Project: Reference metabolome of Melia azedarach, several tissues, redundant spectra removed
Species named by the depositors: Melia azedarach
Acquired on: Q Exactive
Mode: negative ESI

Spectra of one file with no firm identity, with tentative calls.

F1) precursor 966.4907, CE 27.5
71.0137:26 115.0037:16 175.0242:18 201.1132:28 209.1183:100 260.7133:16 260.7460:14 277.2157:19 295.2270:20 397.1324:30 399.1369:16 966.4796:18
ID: By mass alone: 115.0037 C4H3O4-, 71.0137 C3H3O2-.

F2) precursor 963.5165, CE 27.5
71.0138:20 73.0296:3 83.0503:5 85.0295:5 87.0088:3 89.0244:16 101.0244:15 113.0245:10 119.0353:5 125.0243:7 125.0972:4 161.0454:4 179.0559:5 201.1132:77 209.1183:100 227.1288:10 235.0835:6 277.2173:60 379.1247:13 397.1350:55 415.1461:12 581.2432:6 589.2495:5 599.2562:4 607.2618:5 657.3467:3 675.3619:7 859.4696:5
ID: Assigned ions: 397.1350 C15H25O12-, 277.2173 C18H29O2-, 209.1183 C12H17O3-, 201.1132 C10H17O4-. Ion formula probably C47H79O20-.

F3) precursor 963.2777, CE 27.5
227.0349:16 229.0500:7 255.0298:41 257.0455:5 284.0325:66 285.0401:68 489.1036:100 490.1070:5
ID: Ion formula probably C44H51O24-.

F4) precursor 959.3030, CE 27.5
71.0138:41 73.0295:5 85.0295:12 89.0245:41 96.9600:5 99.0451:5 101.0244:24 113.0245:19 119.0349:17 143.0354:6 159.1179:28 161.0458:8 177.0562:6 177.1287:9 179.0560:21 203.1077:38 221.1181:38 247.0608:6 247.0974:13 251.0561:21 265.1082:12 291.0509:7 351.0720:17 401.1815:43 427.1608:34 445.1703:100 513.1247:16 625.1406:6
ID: Fragments: 427.1608 C20H27O10-, 401.1815 C19H29O9-, 221.1181 C13H17O3-, 203.1077 C13H15O2-, 89.0245 C3H5O3-, 71.0138 C3H3O2-. Ion formula probably C42H55O25-.

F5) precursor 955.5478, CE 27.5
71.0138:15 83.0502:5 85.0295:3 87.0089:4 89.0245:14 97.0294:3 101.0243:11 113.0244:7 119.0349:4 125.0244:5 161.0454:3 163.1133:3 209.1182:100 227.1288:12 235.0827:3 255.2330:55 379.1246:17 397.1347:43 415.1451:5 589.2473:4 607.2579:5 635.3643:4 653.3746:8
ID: By mass alone: 101.0243 C4H5O3-, 89.0245 C3H5O3-, 71.0138 C3H3O2-.

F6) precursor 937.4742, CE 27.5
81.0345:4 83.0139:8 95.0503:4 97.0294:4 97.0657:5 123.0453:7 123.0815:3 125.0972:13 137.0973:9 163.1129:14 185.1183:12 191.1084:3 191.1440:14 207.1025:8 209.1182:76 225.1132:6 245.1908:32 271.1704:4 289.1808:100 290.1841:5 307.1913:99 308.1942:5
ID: By mass alone: 163.1129 C11H15O-, 137.0973 C9H13O-, 125.0972 C8H13O-.

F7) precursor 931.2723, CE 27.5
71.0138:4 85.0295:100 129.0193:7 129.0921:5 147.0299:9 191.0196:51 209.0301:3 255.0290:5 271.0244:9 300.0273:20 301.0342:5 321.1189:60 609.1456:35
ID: Fragment formulas: 191.0196 C6H7O7-, 147.0299 C5H7O5-, 129.0921 C7H13O2-, 129.0193 C5H5O4-, 85.0295 C4H5O2-. Ion formula probably C40H51O25-.

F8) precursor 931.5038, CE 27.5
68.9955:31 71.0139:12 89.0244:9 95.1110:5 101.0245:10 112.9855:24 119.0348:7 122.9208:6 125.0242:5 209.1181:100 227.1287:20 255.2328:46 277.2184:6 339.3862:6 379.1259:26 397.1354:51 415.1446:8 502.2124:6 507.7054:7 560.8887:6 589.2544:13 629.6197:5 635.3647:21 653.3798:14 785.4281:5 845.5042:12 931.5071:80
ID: Precursor loses C3H2O3 to 845.5042. By mass alone: 101.0245 C4H5O3-, 89.0244 C3H5O3-, 71.0139 C3H3O2-.

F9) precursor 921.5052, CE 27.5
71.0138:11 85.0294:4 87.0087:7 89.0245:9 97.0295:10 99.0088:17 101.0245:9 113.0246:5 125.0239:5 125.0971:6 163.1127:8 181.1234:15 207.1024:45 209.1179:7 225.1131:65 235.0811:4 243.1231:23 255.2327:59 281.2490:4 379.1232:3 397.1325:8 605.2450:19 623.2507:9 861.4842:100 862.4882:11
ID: Peaks explained: 605.2450 C27H41O15-, 255.2327 C16H31O2-, 225.1131 C12H17O4-, 207.1024 C12H15O3-, 181.1234 C11H17O2-, 99.0088 C4H3O3-. Ion formula probably C45H77O19-.

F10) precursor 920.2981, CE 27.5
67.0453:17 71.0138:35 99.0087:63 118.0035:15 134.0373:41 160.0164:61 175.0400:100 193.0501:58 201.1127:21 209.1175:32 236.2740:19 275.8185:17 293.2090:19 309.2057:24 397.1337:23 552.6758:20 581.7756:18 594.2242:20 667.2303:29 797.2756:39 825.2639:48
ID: By mass alone: 99.0087 C4H3O3-, 71.0138 C3H3O2-.

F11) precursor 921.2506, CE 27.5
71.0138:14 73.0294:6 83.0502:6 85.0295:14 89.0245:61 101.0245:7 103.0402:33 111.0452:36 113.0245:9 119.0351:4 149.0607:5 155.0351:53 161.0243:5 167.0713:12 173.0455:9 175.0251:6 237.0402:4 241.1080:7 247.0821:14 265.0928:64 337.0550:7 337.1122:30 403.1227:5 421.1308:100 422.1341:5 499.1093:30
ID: By mass alone: 111.0452 C6H7O2-, 103.0402 C4H7O3-, 89.0245 C3H5O3-. Commonly read as 89.0245 (lactate), though other structures fit.

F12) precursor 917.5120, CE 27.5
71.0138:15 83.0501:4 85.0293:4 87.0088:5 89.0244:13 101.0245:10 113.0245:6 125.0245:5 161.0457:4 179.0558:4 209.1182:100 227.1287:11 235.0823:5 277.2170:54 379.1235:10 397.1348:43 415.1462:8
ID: By mass alone: 101.0245 C4H5O3-, 89.0244 C3H5O3-, 71.0138 C3H3O2-.

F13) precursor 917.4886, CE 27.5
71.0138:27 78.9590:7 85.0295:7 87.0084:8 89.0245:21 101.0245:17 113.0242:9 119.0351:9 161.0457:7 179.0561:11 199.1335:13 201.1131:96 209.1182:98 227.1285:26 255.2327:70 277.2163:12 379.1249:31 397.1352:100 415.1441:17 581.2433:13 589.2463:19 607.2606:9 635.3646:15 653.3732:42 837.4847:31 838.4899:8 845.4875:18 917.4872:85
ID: By mass alone: 101.0245 C4H5O3-, 89.0245 C3H5O3-, 71.0138 C3H3O2-. Commonly read as 89.0245 (lactate), though other structures fit.

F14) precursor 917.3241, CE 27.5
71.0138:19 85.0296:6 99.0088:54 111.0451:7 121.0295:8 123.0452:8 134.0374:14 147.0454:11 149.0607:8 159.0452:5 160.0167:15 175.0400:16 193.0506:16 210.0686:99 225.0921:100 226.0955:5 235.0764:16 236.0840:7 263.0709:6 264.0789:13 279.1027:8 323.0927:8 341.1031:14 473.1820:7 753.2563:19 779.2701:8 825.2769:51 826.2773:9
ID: By mass alone: 123.0452 C7H7O2-, 99.0088 C4H3O3-, 71.0138 C3H3O2-.

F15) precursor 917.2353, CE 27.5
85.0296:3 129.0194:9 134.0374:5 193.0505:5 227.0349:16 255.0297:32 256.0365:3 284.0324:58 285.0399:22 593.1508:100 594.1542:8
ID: Fragment formulas: 593.1508 C27H29O15-, 227.0349 C13H7O4-, 193.0505 C10H9O4-, 129.0194 C5H5O4-. Tentatively CC1OC(OCC2OC(Oc3c(-c4ccc(O)c(O)c4)oc4cc(O)cc(O)c4c3=O)C(O)C(OC(=O)C=Cc3ccc(O)cc3)C2O)C(O)C(OC2OC(CO)C(O)C(O)C2O)C1O or a related isomer (C42H46O23, [M-H]-). Class: Flavonoids.

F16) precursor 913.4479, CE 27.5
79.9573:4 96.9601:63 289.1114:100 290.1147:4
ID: Fragments: 289.1114 C13H21O5S-, 96.9601 HO4S-. Ion formula probably C42H73O19S-.
Candidates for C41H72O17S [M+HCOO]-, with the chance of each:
  COC1C(C)OC(OC2C(OC(CCC(C)C3CC(O)C4C3(C)CCC3C5(C)CCC(O)CC5C(O)C(O)C34O)C(C)C)OC(C(C)OS(=O)(=O)O)C2O)C(OC)C1O (0.15)
  something else (0.85)

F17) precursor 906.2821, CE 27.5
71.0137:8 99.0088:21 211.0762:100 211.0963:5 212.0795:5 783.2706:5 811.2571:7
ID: By mass alone: 99.0088 C4H3O3-, 71.0137 C3H3O2-.

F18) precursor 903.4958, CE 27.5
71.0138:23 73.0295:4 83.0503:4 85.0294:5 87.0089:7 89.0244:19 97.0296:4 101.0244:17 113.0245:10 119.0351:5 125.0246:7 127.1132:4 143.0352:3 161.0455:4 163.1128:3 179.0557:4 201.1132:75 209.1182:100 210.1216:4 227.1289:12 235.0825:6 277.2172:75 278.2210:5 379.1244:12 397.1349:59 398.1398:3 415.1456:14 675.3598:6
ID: Peaks explained: 277.2172 C18H29O2-, 209.1182 C12H17O3-, 201.1132 C10H17O4-. Ion formula probably C45H75O18-.

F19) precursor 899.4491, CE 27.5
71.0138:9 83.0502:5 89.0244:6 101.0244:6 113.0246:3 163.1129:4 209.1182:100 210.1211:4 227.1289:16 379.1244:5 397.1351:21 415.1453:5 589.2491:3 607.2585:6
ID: By mass alone: 101.0244 C4H5O3-, 89.0244 C3H5O3-, 71.0138 C3H3O2-.
